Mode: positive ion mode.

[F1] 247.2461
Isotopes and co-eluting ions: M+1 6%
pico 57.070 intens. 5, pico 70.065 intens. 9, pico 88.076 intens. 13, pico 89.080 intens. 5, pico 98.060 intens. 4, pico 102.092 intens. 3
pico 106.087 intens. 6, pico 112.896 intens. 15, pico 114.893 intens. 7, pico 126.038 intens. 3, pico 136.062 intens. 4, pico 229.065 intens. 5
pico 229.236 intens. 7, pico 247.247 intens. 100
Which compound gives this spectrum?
Ion formula C14H32NO2+; adduct and structure open. The selected precursor is its M+1 isotope peak. RT = 1.5 min Energy setting: 35.

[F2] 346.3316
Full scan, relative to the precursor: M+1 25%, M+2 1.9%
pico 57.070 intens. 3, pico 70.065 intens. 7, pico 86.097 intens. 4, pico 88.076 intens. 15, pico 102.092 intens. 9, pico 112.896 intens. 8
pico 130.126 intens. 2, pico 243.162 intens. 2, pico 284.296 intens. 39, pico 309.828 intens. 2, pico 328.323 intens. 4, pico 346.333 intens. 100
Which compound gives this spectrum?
[M+H]+ of C20H43NO3; a weak lead is 2-[2-(2-hydroxyethoxy)ethyl-tetradecylamino]ethanol, CCCCCCCCCCCCCCN(CCO)CCOCCO or something close to it. (p = 0.52). RT = 1.6 min Energy setting: 35.
Peaks: 57.070 C4H9+; 70.065 C4H8N+; 86.097 C5H12N+; 88.076 C4H10NO+; 102.092 C5H12NO+; 284.296 C18H38NO+ (loss of C2H6O2); 328.323 C20H42NO2+ (loss of H2O); 346.333 C20H44NO3+ (precursor)
Chance of each structure for C20H43NO3 [M+H]+: 2-[2-(2-hydroxyethoxy)ethyl-tetradecylamino]ethanol, CCCCCCCCCCCCCCN(CCO)CCOCCO (0.52); none of these (0.48)

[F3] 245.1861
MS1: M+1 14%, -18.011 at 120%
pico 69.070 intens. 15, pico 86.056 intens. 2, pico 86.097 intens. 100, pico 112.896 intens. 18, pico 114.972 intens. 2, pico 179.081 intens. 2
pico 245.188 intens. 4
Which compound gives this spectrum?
Tentative composition C12H25N2O3+. Likely class: Carboxylic acids and derivatives. (p = 0.89). RT = 1.6 min Energy setting: 35.
Peaks: 69.070 C5H9+; 86.097 C5H12N+; 245.188 C12H25N2O3+ (precursor)
Chance of each structure for C12H24N2O3 [M+H]+: H-Leu-Ile-OH, CCC(C)C(NC(=O)C(N)CC(C)C)C(=O)O (0.20); Leucylleucine, CC(C)CC(N)C(=O)NC(CC(C)C)C(=O)O (0.14); H-Ile-Leu-OH, CCC(C)C(N)C(=O)NC(CC(C)C)C(=O)O (0.06); 2-(2-aminohexanoylamino)-4-methylpentanoic acid, CCCCC(N)C(=O)NC(CC(C)C)C(=O)O (0.04); none of these (0.56)

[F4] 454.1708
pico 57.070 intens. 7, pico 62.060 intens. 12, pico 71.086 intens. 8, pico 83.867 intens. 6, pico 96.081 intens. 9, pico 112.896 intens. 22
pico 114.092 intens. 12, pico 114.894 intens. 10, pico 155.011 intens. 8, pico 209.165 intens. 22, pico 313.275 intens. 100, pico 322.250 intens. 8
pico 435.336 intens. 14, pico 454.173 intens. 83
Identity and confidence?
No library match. Formula: undetermined. The spectrum may be mixed. RT = 1.5 min Energy setting: 35.

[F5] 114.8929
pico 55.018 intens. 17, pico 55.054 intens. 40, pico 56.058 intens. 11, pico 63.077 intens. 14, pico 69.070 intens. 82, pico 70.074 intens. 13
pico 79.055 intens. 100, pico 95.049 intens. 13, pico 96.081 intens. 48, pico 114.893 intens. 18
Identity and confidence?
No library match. Formula: undetermined. RT = 1.6 min Energy setting: 35.

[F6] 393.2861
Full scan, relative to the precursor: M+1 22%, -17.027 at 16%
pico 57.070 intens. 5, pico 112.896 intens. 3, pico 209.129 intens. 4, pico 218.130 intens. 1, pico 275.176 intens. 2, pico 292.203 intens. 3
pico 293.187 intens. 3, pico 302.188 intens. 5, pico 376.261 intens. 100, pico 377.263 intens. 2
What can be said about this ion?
Tentatively CC(C)(C)C(=O)Nc1cc(NC(=O)C(C)(C)C)cc(NC(=O)C(C)(C)C)c1 (C21H33N3O3, [M+NH4]+). Likely class: Benzene and substituted derivatives. (p = 0.65). RT = 1.5 min Energy setting: 35.
Peaks: 57.070 C4H9+; 376.261 C21H34N3O3+ (loss of NH3)
Chance of each structure for C21H33N3O3 [M+NH4]+: CC(C)(C)C(=O)Nc1cc(NC(=O)C(C)(C)C)cc(NC(=O)C(C)(C)C)c1 (0.65); N-[3,5-bis(2-methylbutanoylamino)phenyl]-2-methylbutanamide, CCC(C)C(=O)Nc1cc(NC(=O)C(C)CC)cc(NC(=O)C(C)CC)c1 (0.05); none of these (0.30)

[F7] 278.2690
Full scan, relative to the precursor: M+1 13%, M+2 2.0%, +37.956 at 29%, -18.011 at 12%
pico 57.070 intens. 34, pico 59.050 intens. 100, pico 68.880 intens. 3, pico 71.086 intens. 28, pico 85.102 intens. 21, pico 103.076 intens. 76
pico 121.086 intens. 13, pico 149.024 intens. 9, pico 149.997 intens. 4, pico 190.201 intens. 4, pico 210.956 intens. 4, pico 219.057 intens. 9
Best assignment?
[M+NH4]+ of C15H32O3; a weak lead is 1-[2-(2-methoxyethoxy)ethoxy]decane, CCCCCCCCCCOCCOCCOC or something close to it. Likely class: Organooxygen compounds. (p = 0.52). RT = 1.5 min Energy setting: 35.
Peaks: 57.070 C4H9+; 59.050 C3H7O+; 71.086 C5H11+; 85.102 C6H13+; 103.076 C5H11O2+; 121.086 C5H13O3+
Chance of each structure for C15H32O3 [M+NH4]+: 1-[2-(2-methoxyethoxy)ethoxy]decane, CCCCCCCCCCOCCOCCOC (0.52); 2-(1-decoxypropan-2-yloxy)ethanol, CCCCCCCCCCOCC(C)OCCO (0.04); none of these (0.44)

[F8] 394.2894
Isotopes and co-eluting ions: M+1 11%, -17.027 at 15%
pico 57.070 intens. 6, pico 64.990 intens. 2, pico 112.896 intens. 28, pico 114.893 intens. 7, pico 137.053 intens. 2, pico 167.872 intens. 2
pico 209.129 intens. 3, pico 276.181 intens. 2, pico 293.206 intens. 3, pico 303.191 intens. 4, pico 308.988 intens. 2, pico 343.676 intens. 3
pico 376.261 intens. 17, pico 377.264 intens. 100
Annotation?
Tentative composition C21H37N4O3+. The selected precursor is its M+1 isotope peak. RT = 1.5 min Energy setting: 35.

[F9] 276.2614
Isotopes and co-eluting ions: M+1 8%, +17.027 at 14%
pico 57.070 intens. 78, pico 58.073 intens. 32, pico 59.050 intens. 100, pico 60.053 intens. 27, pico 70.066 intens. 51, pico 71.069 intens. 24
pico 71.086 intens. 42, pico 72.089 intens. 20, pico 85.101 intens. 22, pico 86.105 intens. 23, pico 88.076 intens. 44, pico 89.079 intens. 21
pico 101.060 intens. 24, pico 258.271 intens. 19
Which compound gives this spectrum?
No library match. Formula: undetermined. RT = 1.5 min Energy setting: 35.

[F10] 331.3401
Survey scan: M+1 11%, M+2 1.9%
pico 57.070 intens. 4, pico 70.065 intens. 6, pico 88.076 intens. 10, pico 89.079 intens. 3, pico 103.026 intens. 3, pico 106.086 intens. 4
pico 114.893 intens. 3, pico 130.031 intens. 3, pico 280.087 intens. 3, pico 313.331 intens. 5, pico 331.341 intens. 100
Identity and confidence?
Ion formula C20H44NO2+; adduct and structure open. The selected precursor is its M+1 isotope peak. (p = 0.97). RT = 1.6 min Energy setting: 35.

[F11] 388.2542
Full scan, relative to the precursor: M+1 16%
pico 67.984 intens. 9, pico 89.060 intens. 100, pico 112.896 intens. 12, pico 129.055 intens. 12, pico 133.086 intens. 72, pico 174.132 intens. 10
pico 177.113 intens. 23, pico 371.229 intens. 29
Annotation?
Likely Octaethylene glycol, OCCOCCOCCOCCOCCOCCOCCOCCO (C16H34O9, [M+NH4]+). Likely class: Organooxygen compounds. (p = 0.89). RT = 1.6 min Energy setting: 35.
Peaks: 89.060 C4H9O2+ from *CCOCCO; 129.055 C6H9O3+; 133.086 C6H13O3+ from *CCOCCOCCO; 177.113 C8H17O4+ from *CCOCCOCCOCCO; 371.229 C16H35O9+ (loss of NH3)
Chance of each structure for C16H34O9 [M+NH4]+: Octaethylene glycol, OCCOCCOCCOCCOCCOCCOCCOCCO (0.89); none of these (0.11)

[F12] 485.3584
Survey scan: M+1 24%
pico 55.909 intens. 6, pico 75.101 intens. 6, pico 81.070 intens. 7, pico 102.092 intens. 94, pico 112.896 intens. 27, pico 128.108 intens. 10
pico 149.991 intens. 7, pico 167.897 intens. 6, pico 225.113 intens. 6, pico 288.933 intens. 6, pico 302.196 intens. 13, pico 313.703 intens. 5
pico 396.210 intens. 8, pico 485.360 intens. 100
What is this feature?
Ion C26H49N2O6+, likely [M+H]+ of C26H48N2O6; structure open. (p = 0.75). RT = 1.5 min Energy setting: 35.
Peaks: 81.070 C6H9+; 102.092 C5H12NO+; 128.108 C7H14NO+; 225.113 C12H17O4+; 485.360 C26H49N2O6+ (precursor)
Chance of each structure for C26H48N2O6 [M+H]+: CC1(C)CC(OC(=O)CCC(=O)OC2CC(C)(C)N(CCO)C(C)(C)C2)CC(C)(C)N1CCO (0.37); CCON1C(C)(C)CC(OC(=O)CCC(=O)OC2CC(C)(C)N(OCC)C(C)(C)C2)CC1(C)C (0.11); none of these (0.52)

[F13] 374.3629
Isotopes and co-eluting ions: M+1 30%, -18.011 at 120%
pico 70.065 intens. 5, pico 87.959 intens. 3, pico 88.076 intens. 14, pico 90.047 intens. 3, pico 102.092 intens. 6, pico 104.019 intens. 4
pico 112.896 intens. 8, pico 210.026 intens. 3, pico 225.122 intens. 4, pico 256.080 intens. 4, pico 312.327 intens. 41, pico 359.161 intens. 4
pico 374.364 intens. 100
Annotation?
[M+H]+ of C22H47NO3; a weak lead is 2-[hexadecyl-[2-(2-hydroxyethoxy)ethyl]amino]ethanol, CCCCCCCCCCCCCCCCN(CCO)CCOCCO or something close to it. (p = 0.66). RT = 1.5 min Energy setting: 35.
Peaks: 70.065 C4H8N+; 88.076 C4H10NO+; 102.092 C5H12NO+; 312.327 C20H42NO+ (loss of C2H6O2); 374.364 C22H48NO3+ (precursor)
Chance of each structure for C22H47NO3 [M+H]+: 2-[hexadecyl-[2-(2-hydroxyethoxy)ethyl]amino]ethanol, CCCCCCCCCCCCCCCCN(CCO)CCOCCO (0.66); none of these (0.34)

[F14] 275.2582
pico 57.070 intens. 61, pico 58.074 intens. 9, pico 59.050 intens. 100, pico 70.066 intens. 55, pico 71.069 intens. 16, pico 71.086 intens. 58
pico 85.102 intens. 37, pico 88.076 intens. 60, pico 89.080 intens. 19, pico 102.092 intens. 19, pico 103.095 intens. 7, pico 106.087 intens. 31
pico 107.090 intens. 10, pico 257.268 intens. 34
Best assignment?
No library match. Formula: undetermined. The spectrum may be mixed. RT = 1.5 min Energy setting: 35.

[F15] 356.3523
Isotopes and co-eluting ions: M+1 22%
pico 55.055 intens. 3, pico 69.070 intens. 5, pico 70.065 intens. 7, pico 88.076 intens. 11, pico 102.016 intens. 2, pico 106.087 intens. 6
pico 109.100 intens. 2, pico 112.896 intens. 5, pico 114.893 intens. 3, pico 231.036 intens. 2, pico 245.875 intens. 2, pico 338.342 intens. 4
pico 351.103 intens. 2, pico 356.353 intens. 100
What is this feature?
[M+H]+ of C22H45NO2; a weak lead is n-oleyldiethanolamine, CCCCCCCCC=CCCCCCCCCN(CCO)CCO or something close to it. (p = 0.67). RT = 1.5 min Energy setting: 35.
Peaks: 55.055 C4H7+; 69.070 C5H9+; 70.065 C4H8N+; 88.076 C4H10NO+; 106.087 C4H12NO2+; 338.342 C22H44NO+ (loss of H2O); 356.353 C22H46NO2+ (precursor)
Chance of each structure for C22H45NO2 [M+H]+: n-oleyldiethanolamine, CCCCCCCCC=CCCCCCCCCN(CCO)CCO (0.67); none of these (0.33)

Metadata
Sample origin: Vibrio cholerae
Mass spectrometer: Thermo Fusion Orbitrap
Material: bacterial cells
Method: hilic pos
Strain: N16961 background
Sample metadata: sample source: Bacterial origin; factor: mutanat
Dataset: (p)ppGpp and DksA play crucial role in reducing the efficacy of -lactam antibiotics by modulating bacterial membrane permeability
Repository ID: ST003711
